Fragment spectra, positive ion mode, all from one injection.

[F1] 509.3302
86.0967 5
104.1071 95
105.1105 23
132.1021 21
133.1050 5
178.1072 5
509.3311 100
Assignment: [M+H]+ of C28H45NO7; a weak lead is CCC=CCC=CCC=CCC=CCC=CCC(=O)OCC(O)COC(OCC[N+](C)(C)C)C(=O)[O-] or something close to it. The selected precursor is its M+1 isotope peak. RT = 9.1 min

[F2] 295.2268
81.0701 23 C6H9+
83.0857 15 C6H11+
95.0855 16 C7H11+
107.0856 21 C8H11+
109.1013 24 C8H13+
119.0856 20 C9H11+
121.1013 18 C9H13+
133.1015 18 C10H13+
161.0964 18 C11H13O+
171.1381 43 C10H19O2+
172.1416 100
175.1120 18
189.1271 17
203.1065 15
217.1230 23
221.1165 16
235.1329 17
249.1487 16
263.1272 14
277.1441 22
277.1798 28
295.2252 18 C18H31O3+ (precursor)
Assignment: Best ion formula, uncertain: C18H31O3+. RT = 8.1 min.
Candidates for C18H30O3 [M+H]+, with the chance of each: juvenile hormone I, CCC(=CCCC(C)=CC(=O)OC)CCC1OC1(C)CC, p=0.20 | other, p=0.80

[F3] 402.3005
81.0702 3 C6H9+
85.0650 2 C5H9O+
93.0701 3 C7H9+
95.0855 4 C7H11+
107.0859 4 C8H11+
109.0653 4 C7H9O+
109.1013 4 C8H13+
112.1123 4 C7H14N+
119.0856 3 C9H11+
121.1014 3 C9H13+
123.0804 3 C8H11O+
133.1012 4 C10H13+
137.0962 2 C9H13O+
147.1169 3 C11H15+
157.1013 3 C12H13+
159.1170 3 C12H15+
169.0861 3 C9H13O3+
197.0811 11
308.2594 3 C19H34NO2+ (C6H6O lost)
366.2808 3
385.1985 3
402.3012 100 C25H40NO3+ (precursor)
Assignment: Best ion formula, uncertain: C25H40NO3+. RT = 8.5 min

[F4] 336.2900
81.0702 5 C6H9+
95.0857 5 C7H11+
98.0966 42 C6H12N+
107.0855 6 C8H11+
116.1071 41 C6H14NO+
119.0856 5 C9H11+
121.1010 4 C9H13+
133.1015 4 C10H13+
145.1015 5 C11H13+
167.1070 5 C10H15O2+
173.1328 4 C13H17+
227.1799 4
255.1750 6
259.1695 4
273.1852 26
283.1702 6
287.1641 4
301.1801 21
318.2789 11 C21H36NO+ (H2O lost)
319.1539 6
319.1906 25
336.2900 100 C21H38NO2+ (precursor)
Assignment: Ion C21H38NO2+, likely [M+H]+ of C21H37NO2; structure open. RT = 9.3 min

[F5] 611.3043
81.0701 7 C6H9+
89.0598 8 C4H9O2+
93.0699 9 C7H9+
95.0493 7 C6H7O+
95.0858 8 C7H11+
97.0650 9 C6H9O+
99.0442 8 C5H7O2+
107.0856 11 C8H11+
109.1012 8 C8H13+
119.0850 8 C9H11+
121.1011 8 C9H13+
131.0854 7 C10H11+
133.0860 7 C6H13O3+
133.1013 10 C10H13+
135.0800 7 C9H11O+
139.0160 8
147.1166 9 C11H15+
149.0968 9 C10H13O+
159.1169 7 C12H15+
423.1992 14 C20H32NaO8+
437.2144 7 C21H34NaO8+
611.3022 100 C29H48NaO12+ (precursor)
Assignment: Best ion formula, uncertain: C29H48NaO12+. RT = 9.3 min

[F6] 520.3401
79.0545 7 C6H7+
81.0700 9 C6H9+
86.0966 8 C5H12N+
91.0543 8 C7H7+
93.0699 10 C7H9+
95.0857 11 C7H11+
105.0700 8 C8H9+
107.0857 14 C8H11+
109.1012 7 C8H13+
119.0859 10 C9H11+
121.1013 13 C9H13+
131.0855 7 C10H11+
133.1013 13 C10H13+
135.0804 7 C9H11O+
135.1168 13 C10H15+
145.1015 8 C11H13+
147.1171 8 C11H15+
149.0964 8 C10H13O+
171.1166 7 C13H15+
184.0735 100 C5H15NO4P+
213.1637 8 C16H21+
236.1496 14
Assignment: A weak lead: LPC 18:2, C26H50NO7P, [M+H]+. RT = 9.8 min

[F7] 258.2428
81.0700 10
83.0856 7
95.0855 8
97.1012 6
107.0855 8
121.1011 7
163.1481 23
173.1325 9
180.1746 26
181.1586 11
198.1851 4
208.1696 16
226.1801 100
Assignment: Composition C15H32NO2+; not identified further. Some main peaks are unassigned, so the spectrum may be mixed. RT = 8.9 min

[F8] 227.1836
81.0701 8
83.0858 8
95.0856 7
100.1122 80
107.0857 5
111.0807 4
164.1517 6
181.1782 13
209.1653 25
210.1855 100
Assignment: Composition C13H24NO2+; not identified further. The selected precursor is its M+1 isotope peak. RT = 9.0 min

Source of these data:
Source given for the study: Ocean Environmental Samples
Instrument: Q Exactive
Sample: method: Q Exactive
Dataset: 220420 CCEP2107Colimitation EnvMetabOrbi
